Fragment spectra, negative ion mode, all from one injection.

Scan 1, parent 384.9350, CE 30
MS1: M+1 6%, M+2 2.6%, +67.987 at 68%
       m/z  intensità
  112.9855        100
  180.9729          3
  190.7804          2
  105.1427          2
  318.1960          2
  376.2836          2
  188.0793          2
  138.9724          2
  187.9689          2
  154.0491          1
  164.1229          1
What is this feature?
Probably not a sample metabolite as such: salt cluster ion, C6O6F9Na2-. Observed at 14.5 min.

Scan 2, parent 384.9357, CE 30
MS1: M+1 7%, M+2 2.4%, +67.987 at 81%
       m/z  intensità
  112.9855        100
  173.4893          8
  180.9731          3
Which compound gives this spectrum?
Probably not a sample metabolite as such: salt cluster ion, C6O6F9Na2-. Observed at 14.8 min.

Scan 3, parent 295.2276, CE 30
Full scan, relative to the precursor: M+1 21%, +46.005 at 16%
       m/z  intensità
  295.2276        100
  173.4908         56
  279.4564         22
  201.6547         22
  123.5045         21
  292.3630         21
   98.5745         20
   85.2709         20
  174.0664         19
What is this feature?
The ion is C18H31O3-. A better scan would help confirm this. Much of the strong signal is not assigned to this ion. Observed at 14.7 min.

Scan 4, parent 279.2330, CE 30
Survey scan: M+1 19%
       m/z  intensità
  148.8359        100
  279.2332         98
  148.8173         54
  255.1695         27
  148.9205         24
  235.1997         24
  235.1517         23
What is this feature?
The ion is C18H31O2-. May be an in-source fragment. Much of the strong signal is not assigned to this ion. Observed at 15.4 min.

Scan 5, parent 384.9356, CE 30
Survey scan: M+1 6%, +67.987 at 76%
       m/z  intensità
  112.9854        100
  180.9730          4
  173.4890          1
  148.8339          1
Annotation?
Reads as inorganic or metal-containing ion. Observed at 14.7 min.

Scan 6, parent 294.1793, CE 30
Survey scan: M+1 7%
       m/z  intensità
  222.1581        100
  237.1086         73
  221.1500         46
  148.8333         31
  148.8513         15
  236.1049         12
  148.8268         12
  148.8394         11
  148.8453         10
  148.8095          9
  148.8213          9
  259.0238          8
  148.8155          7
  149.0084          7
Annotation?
The ion is C17H25O4-. The selected precursor is its M+1 isotope peak. Observed at 15.1 min.

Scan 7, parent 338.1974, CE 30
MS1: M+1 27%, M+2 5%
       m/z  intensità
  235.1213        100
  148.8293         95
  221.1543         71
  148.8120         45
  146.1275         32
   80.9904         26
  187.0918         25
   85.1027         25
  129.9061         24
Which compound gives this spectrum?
Best ion formula, uncertain: C18H28NO5-. A better scan would help confirm this. Much of the strong signal is not assigned to this ion. Observed at 15.4 min.

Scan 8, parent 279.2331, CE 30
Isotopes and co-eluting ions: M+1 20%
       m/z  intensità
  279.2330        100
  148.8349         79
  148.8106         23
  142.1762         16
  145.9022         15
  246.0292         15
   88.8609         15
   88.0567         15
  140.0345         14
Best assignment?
Reads as inorganic or metal-containing ion. Observed at 15.0 min.

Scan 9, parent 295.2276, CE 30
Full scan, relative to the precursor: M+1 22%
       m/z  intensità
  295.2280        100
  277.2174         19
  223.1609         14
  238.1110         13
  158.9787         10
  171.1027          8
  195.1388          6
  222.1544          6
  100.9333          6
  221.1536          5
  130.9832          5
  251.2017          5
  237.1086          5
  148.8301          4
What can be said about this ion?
The ion is C18H31O3-. Observed at 14.5 min.

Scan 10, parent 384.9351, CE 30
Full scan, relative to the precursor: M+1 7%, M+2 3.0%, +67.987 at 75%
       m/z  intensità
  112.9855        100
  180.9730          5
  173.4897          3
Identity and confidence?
Probably not a sample metabolite as such: salt cluster ion, C6O6F9Na2-. Observed at 14.4 min.

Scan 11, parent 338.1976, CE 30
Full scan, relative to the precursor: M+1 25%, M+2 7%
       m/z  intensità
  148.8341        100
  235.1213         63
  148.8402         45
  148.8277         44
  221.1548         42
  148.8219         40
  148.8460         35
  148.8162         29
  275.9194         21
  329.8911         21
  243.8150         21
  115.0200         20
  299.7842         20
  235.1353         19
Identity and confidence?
Best ion formula, uncertain: C18H28NO5-. A better scan would help confirm this. Much of the strong signal is not assigned to this ion. Observed at 14.8 min.

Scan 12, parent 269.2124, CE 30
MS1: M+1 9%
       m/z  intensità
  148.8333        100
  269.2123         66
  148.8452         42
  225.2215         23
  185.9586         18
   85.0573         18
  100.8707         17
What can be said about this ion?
Reads as inorganic or metal-containing ion. Observed at 15.0 min.

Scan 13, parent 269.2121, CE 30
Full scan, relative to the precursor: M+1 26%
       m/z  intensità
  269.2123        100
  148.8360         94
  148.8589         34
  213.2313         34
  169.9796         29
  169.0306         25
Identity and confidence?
The ion is C16H29O3-. A better scan would help confirm this. Much of the strong signal is not assigned to this ion. Observed at 14.5 min.

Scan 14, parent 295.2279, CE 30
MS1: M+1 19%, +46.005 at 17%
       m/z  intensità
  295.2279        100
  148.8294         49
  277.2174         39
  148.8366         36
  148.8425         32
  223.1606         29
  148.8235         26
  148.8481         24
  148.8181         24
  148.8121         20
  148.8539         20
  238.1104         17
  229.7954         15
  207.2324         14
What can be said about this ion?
The ion is C18H31O3-. A better scan would help confirm this. Much of the strong signal is not assigned to this ion. Observed at 15.4 min.

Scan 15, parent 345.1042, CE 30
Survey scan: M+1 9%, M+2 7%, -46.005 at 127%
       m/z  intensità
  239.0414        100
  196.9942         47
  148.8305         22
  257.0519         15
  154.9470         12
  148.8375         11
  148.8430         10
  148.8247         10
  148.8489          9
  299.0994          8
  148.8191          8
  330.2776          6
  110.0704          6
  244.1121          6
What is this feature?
Best ion formula, uncertain: C11H21O12-. Another ion of the same compound would help confirm this. Observed at 15.4 min.
Fragment ions: m/z 299.0994 C10H19O10- (CH2O2 lost); m/z 257.0519 C7H13O10- (C4H8O2 lost); m/z 239.0414 C7H11O9-; m/z 196.9942 C4H5O9-

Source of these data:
Sample origin: Helicoverpa armigera
Acquired on: Thermo Fusion Tribrid Orbitrap
This injection: material: whole larvae; medium: artificial diet; time: mid response (12-24 h); method: negative mode; treatment: artificial diet (control); sample source: Mid
Dataset: Metabolic and Lipidomic Trade-offs in Helicoverpa armigera: Dynamics Under Plant Protease Inhibitor-Induced Stress
Repository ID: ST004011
